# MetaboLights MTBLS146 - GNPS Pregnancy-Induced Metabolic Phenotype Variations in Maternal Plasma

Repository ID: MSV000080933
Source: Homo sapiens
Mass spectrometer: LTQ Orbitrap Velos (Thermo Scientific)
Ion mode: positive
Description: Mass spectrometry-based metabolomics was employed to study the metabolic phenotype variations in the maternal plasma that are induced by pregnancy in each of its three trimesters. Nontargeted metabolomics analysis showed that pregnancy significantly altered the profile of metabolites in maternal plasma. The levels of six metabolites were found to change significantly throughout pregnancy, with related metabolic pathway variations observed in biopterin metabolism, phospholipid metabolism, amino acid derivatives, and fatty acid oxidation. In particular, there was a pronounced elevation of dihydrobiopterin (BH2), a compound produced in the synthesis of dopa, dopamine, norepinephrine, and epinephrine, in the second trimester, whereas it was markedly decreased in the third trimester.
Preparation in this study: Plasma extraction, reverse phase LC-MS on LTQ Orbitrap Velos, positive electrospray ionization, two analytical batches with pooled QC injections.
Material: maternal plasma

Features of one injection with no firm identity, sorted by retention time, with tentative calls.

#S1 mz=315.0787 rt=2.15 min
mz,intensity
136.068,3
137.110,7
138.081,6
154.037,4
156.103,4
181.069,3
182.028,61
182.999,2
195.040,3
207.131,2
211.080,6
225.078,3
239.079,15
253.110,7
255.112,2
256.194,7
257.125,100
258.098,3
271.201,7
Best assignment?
Ion formula probably C10H16N2NaO8+. This scan alone may not settle the call. Some main peaks are unassigned, so the spectrum may be mixed.

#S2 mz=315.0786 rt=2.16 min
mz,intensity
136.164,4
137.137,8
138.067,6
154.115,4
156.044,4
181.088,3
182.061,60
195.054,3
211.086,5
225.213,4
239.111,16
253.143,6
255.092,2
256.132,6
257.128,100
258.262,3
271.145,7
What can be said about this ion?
Ion formula probably C10H16N2NaO8+. This scan alone may not settle the call. Some main peaks are unassigned, so the spectrum may be mixed.

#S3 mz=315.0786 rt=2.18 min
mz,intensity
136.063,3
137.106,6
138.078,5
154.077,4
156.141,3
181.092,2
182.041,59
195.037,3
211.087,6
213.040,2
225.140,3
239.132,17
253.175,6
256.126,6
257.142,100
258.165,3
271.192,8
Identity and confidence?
Ion formula probably C10H16N2NaO8+. This scan alone may not settle the call. Some main peaks are unassigned, so the spectrum may be mixed.

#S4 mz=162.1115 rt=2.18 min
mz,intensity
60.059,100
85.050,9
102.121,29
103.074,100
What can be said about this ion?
Ion formula probably C7H16NO3+. Some main peaks are unassigned, so the spectrum may be mixed.

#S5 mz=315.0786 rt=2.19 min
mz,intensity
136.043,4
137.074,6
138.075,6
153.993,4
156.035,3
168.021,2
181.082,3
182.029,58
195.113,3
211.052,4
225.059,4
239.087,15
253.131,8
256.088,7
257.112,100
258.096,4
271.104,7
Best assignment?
Ion formula probably C10H16N2NaO8+. This scan alone may not settle the call. Some main peaks are unassigned, so the spectrum may be mixed.

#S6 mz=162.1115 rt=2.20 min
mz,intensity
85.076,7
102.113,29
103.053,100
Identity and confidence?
Ion formula probably C7H16NO3+. Some main peaks are unassigned, so the spectrum may be mixed.

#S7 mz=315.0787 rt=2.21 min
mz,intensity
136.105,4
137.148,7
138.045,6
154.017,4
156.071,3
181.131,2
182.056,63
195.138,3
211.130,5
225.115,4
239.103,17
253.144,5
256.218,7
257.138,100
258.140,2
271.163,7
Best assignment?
Ion formula probably C10H16N2NaO8+. This scan alone may not settle the call. Some main peaks are unassigned, so the spectrum may be mixed.

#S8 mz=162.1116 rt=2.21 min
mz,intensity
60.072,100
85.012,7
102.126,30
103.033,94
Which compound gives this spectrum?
Ion formula probably C7H16NO3+. Some main peaks are unassigned, so the spectrum may be mixed.

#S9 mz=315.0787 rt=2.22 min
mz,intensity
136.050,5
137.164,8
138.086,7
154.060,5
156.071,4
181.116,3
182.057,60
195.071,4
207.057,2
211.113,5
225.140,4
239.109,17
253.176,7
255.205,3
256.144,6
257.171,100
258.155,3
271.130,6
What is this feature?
Ion formula probably C10H16N2NaO8+. This scan alone may not settle the call. Some main peaks are unassigned, so the spectrum may be mixed.

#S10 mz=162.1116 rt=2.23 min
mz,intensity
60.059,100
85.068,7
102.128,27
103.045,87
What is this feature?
Ion formula probably C7H16NO3+. This scan alone may not settle the call. Some main peaks are unassigned, so the spectrum may be mixed.

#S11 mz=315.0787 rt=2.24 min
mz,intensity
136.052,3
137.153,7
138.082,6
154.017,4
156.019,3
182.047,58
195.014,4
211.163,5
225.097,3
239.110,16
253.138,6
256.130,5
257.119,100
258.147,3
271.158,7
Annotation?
Ion formula probably C10H16N2NaO8+. This scan alone may not settle the call. Some main peaks are unassigned, so the spectrum may be mixed.

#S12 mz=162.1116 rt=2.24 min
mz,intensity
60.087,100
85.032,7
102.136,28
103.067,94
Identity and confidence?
Ion formula probably C7H16NO3+. This scan alone may not settle the call. Some main peaks are unassigned, so the spectrum may be mixed.

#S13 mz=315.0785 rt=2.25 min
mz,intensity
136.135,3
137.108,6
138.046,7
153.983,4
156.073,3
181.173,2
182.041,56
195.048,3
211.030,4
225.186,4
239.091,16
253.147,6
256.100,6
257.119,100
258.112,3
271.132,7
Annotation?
Ion formula probably C10H16N2NaO8+. This scan alone may not settle the call. Some main peaks are unassigned, so the spectrum may be mixed.

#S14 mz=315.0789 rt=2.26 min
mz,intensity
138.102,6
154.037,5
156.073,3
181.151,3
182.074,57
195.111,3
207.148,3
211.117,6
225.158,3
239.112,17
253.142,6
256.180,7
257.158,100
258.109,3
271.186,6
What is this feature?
Ion formula C10H16N2NaO8+; adduct and structure open. This scan alone may not settle the call. Some main peaks are unassigned, so the spectrum may be mixed.

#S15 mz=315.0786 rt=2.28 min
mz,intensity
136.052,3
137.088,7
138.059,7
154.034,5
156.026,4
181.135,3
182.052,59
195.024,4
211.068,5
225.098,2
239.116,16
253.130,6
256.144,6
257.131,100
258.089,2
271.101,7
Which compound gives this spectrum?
Ion formula C10H16N2NaO8+; adduct and structure open. This scan alone may not settle the call. Some main peaks are unassigned, so the spectrum may be mixed.

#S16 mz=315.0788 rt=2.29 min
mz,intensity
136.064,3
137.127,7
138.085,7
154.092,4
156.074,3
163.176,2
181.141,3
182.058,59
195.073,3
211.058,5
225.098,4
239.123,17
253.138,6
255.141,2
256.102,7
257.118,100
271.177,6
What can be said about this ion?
Ion formula probably C10H16N2NaO8+. This scan alone may not settle the call. Some main peaks are unassigned, so the spectrum may be mixed.

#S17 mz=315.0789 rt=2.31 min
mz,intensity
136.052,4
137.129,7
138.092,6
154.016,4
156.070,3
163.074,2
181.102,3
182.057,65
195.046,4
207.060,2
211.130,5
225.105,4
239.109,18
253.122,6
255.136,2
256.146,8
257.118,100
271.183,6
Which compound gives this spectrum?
Ion formula C10H16N2NaO8+; adduct and structure open. This scan alone may not settle the call. Some main peaks are unassigned, so the spectrum may be mixed.

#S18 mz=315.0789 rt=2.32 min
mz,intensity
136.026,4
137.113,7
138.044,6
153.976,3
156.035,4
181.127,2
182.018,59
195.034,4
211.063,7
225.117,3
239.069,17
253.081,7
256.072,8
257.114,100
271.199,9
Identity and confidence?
Ion formula probably C10H16N2NaO8+. This scan alone may not settle the call. Some main peaks are unassigned, so the spectrum may be mixed.

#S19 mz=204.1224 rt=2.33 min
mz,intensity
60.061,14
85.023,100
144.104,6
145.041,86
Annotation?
Ion formula probably C9H18NO4+. This scan alone may not settle the call. Some main peaks are unassigned, so the spectrum may be mixed.

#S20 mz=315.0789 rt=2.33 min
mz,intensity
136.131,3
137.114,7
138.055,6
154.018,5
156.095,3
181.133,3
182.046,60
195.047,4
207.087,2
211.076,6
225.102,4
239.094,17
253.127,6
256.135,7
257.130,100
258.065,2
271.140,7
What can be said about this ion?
Ion formula probably C10H16N2NaO8+. Some main peaks are unassigned, so the spectrum may be mixed.

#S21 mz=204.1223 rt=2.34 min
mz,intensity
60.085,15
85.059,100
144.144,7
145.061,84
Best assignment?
Ion formula probably C9H18NO4+. This scan alone may not settle the call. Some main peaks are unassigned, so the spectrum may be mixed.

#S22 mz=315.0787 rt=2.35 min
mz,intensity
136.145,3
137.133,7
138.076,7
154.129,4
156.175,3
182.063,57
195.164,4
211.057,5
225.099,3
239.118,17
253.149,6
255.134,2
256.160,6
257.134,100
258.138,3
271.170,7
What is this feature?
Ion formula C10H16N2NaO8+; adduct and structure open. This scan alone may not settle the call. Some main peaks are unassigned, so the spectrum may be mixed.
